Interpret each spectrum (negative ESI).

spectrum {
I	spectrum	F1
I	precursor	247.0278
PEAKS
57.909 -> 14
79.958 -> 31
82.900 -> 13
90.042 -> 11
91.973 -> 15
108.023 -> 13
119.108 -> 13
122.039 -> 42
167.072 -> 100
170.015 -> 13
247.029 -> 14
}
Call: Losses from the precursor: SO3 to 167.072. RT = 125 s CE 53.

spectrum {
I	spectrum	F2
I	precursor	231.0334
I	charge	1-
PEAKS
72.883 -> 8
79.879 -> 9
79.958 -> 100
80.966 -> 29 HO3S-
92.027 -> 11 C6H4O-•
95.015 -> 13 C5H3O2-
136.018 -> 13 C7H4O3-•
136.054 -> 28 C8H8O2-•
150.070 -> 49 C9H10O2-•
151.042 -> 68 C8H7O3- (CH4O2S lost)
151.078 -> 30 C9H11O2- (SO3 lost)
165.056 -> 10 C9H9O3- (H2O2S lost)
165.143 -> 8
231.034 -> 53 C9H11O5S- (precursor)
}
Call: Ion C9H11O5S-, likely [M-H]- of C9H12O5S; structure open. Estimated probability 0.89. RT = 138 s CE 53.

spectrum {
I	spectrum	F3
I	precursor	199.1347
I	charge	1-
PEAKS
85.066 -> 4 C5H9O-
86.941 -> 1
97.067 -> 2 C6H9O-
99.010 -> 4 C4H3O3-
101.992 -> 2
109.067 -> 2
127.114 -> 3 C8H15O- (C3H4O2 lost)
139.114 -> 3 C9H15O- (C2H4O2 lost)
155.109 -> 4 C9H15O2- (C2H4O lost)
155.145 -> 2 C10H19O- (CO2 lost)
199.135 -> 100 C11H19O3- (precursor)
}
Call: Tentative composition C11H19O3-. Estimated probability 0.89. RT = 82 s CE 53.

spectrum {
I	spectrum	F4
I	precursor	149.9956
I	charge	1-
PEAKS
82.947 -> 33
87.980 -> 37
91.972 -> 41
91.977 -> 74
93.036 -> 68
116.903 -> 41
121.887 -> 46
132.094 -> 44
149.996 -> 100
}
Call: Reads as inorganic or metal-containing ion. Estimated probability 0.65. RT = 222 s CE 53.

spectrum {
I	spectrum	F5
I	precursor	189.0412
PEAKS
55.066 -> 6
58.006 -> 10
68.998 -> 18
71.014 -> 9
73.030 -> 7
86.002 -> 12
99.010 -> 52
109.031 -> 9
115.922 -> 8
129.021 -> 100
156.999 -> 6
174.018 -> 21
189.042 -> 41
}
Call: Losses from the precursor: C2H4O2 to 129.021. RT = 206 s CE 53.

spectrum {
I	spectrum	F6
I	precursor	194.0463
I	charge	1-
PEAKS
74.025 -> 15 C2H4NO2-
79.958 -> 100
80.966 -> 9 HO3S-
93.036 -> 33 C6H5O-
100.005 -> 17 C3H2NO3- (C3H10OS lost)
106.982 -> 11
154.812 -> 3
194.050 -> 52 C6H12NO4S- (precursor)
}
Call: [M-H]- of C6H13NO4S; a weak lead is MES, O=S(=O)(O)CCN1CCOCC1 or something close to it. Estimated probability 0.52. RT = 225 s CE 53.
Ranked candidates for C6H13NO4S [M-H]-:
- 0.32 MES, O=S(=O)(O)CCN1CCOCC1
- 0.68 other

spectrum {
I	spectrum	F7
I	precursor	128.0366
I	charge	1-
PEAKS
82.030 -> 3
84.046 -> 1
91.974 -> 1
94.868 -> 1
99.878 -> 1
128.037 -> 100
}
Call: Losses from the precursor: CO2 to 84.046. RT = 190 s CE 53.

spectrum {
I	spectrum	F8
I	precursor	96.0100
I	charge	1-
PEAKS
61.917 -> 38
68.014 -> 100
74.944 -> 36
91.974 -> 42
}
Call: Reads as inorganic or metal-containing ion. Estimated probability 0.65. RT = 41 s CE 53.

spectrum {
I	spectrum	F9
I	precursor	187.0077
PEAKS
71.014 -> 1
79.958 -> 24
80.965 -> 2
95.051 -> 2
106.043 -> 4
107.052 -> 100 C7H7O- (SO3 lost)
108.023 -> 1
115.022 -> 34 C5H7OS- (C2O3 lost)
123.046 -> 5 C7H7O2- (O2S lost)
187.008 -> 26 C7H7O4S- (precursor)
}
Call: [M-H]- of C7H8O4S; best candidate, uncertain: p-Cresol sulfate, Cc1ccc(OS(=O)(=O)O)cc1. Class: Organic sulfuric acids and derivatives. Estimated probability 0.51. RT = 95 s CE 53.
Ranked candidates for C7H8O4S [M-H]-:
- 0.51 p-Cresol sulfate, Cc1ccc(OS(=O)(=O)O)cc1
- 0.05 o-cresol sulfate, Cc1ccccc1OS(=O)(=O)O
- 0.44 other

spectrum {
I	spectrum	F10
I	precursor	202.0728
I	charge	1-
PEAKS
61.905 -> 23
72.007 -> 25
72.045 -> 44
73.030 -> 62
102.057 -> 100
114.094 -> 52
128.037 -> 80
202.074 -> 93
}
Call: Losses from the precursor: C5H7NO3 to 73.030. RT = 148 s CE 53.

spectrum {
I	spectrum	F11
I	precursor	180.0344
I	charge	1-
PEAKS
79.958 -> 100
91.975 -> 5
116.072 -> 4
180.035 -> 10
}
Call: Ion C5H10NO4S-, likely [M-H]- of C5H11NO4S; structure open. Estimated probability 0.90. RT = 112 s CE 53.
Ranked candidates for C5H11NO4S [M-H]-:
- 0.07 Acamprosate, CC(=O)NCCCS(=O)(=O)O
- 0.06 2-(propanoylamino)ethanesulfonic acid, CCC(=O)NCCS(=O)(=O)O
- 0.87 other

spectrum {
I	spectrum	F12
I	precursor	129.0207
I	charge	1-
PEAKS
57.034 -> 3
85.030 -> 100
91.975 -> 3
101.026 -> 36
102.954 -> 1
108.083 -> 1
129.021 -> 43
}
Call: Losses from the precursor: CO to 101.026. RT = 89 s CE 53.

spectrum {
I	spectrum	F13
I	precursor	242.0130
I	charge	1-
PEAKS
54.953 -> 6
79.958 -> 22
103.921 -> 28
106.031 -> 8 C6H4NO-
116.012 -> 6
134.026 -> 25
162.057 -> 100 C9H8NO2- (SO3 lost)
242.013 -> 33 C9H8NO5S- (precursor)
}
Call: Ion C9H8NO5S-, likely [M-H]- of C9H9NO5S; structure open. This scan alone may not settle the call. Estimated probability 0.76. RT = 232 s CE 53.
Ranked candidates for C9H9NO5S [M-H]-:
- 0.11 C=CC(=O)Nc1ccc(OS(=O)(=O)O)cc1 (in silico)
- 0.03 O=C1CCc2cc(OS(=O)(=O)O)ccc2N1 (in silico)
- 0.86 other

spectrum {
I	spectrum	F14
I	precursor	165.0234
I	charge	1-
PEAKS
59.873 -> 2
60.129 -> 2
70.243 -> 2
79.958 -> 10
80.966 -> 100 HO3S- (C5H8O lost)
92.407 -> 3
126.525 -> 2
138.724 -> 2
165.024 -> 7 C5H9O4S- (precursor)
}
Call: Ion C5H9O4S-, likely [M-H]- of C5H10O4S; structure open. Estimated probability 0.83. RT = 161 s CE 53.

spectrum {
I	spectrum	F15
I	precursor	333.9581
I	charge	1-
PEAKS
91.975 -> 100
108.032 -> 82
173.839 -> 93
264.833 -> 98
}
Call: Reads as inorganic or metal-containing ion. Estimated probability 0.65. RT = 202 s CE 53.

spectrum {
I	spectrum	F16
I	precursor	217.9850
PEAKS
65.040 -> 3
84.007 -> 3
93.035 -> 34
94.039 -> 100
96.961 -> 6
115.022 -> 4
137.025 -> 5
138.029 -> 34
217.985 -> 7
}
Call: Tentative composition C7H5O6S-. What was isolated is the M+1 isotope of that ion. RT = 203 s CE 53.

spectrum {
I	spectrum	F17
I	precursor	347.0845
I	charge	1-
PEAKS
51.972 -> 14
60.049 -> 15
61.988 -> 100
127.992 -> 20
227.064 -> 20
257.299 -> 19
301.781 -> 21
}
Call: Candidate ion formulas, none certain: C17H13F2N2O4- (53% of fragment height). RT = 239 s CE 53.

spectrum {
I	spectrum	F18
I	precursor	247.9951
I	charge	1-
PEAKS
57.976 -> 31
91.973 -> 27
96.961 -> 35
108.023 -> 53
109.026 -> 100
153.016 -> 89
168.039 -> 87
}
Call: Tentative composition C8H7O7S-. What was isolated is the M+1 isotope of that ion. RT = 203 s CE 53.

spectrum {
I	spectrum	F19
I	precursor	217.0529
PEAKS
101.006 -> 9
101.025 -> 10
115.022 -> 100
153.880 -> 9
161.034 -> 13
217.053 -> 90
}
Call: Candidate ion formulas, none certain: C9H13O4S- (58% of fragment height). RT = 180 s CE 53.

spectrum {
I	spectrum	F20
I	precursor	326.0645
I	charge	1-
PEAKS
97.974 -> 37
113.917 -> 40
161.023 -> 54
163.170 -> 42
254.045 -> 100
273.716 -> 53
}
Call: [M-H]- of C15H12F3NO4; best candidate, uncertain: Fluazifop, CC(Oc1ccc(Oc2ccc(C(F)(F)F)cn2)cc1)C(=O)O. Some main peaks are unassigned, so the spectrum may be mixed. RT = 79 s CE 53.

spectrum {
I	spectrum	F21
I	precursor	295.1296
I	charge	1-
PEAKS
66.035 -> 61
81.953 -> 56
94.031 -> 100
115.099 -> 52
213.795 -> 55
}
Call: Tentative composition C14H19N2O5-. RT = 105 s CE 53.

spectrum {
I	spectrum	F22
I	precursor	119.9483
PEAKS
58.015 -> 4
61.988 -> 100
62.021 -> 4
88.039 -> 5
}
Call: Reads as inorganic or metal-containing ion. Estimated probability 0.65. RT = 9 s CE 53.

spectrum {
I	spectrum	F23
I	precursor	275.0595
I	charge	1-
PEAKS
57.076 -> 12
91.975 -> 19
131.974 -> 18
151.114 -> 100 C10H15O-
195.103 -> 37 C11H15O3- (SO3 lost)
275.060 -> 34 C11H15O6S- (precursor)
}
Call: Tentative composition C11H15O6S-. This scan alone may not settle the call. Estimated probability 0.80. RT = 45 s CE 53.

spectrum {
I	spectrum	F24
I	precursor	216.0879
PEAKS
55.930 -> 16
88.041 -> 100 C3H6NO2-
100.078 -> 95 C5H10NO-
216.088 -> 81 C9H14NO5- (precursor)
}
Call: Ion C9H14NO5-, likely [M-H]- of C9H15NO5; structure open. Class: Carboxylic acids and derivatives. This scan alone may not settle the call. Estimated probability 0.93. RT = 112 s CE 53.
Ranked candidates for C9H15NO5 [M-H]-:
- 0.17 2-(3-methylbutanoylamino)butanedioic acid, CC(C)CC(=O)NC(CC(=O)O)C(=O)O
- 0.06 2-(pentanoylamino)butanedioic acid, CCCCC(=O)NC(CC(=O)O)C(=O)O (in silico)
- 0.77 other

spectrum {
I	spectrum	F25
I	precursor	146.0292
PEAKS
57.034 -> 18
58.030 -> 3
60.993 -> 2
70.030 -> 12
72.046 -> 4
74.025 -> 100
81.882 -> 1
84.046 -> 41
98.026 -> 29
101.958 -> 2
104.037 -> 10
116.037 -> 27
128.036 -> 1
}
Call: No annotation. The spectrum may be mixed. RT = 229 s CE 53.

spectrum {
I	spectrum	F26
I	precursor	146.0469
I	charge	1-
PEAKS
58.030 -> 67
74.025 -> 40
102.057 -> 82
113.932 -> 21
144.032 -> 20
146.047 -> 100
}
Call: Losses from the precursor: CO2 to 102.057. RT = 151 s CE 53.

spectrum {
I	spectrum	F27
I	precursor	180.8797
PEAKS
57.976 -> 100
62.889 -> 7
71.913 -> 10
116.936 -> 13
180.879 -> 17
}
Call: Reads as inorganic or metal-containing ion. Estimated probability 0.65. RT = 128 s CE 53.

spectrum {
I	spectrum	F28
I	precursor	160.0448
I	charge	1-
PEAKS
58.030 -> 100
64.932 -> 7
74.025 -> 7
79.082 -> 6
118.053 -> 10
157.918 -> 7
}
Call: No annotation. RT = 209 s CE 53.

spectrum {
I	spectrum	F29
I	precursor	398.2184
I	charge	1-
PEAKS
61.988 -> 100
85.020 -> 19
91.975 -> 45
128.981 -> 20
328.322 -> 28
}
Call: Candidate ion formulas, none certain: C20H32NO7- (54% of fragment height). RT = 76 s CE 53.

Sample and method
Species: Rattus norvegicus
Instrument: Thermo Q Exactive Orbitrap
Study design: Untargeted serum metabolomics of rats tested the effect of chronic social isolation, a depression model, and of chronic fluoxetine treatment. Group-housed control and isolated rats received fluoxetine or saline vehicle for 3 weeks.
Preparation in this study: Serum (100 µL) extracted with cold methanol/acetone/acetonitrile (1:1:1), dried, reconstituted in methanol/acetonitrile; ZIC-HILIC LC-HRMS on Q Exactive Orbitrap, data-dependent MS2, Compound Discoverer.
Health: control (group housed)
Material: serum
Dose: 15 mg/kg/day
Treatment: fluoxetine
Time: 3 weeks treatment
Dataset: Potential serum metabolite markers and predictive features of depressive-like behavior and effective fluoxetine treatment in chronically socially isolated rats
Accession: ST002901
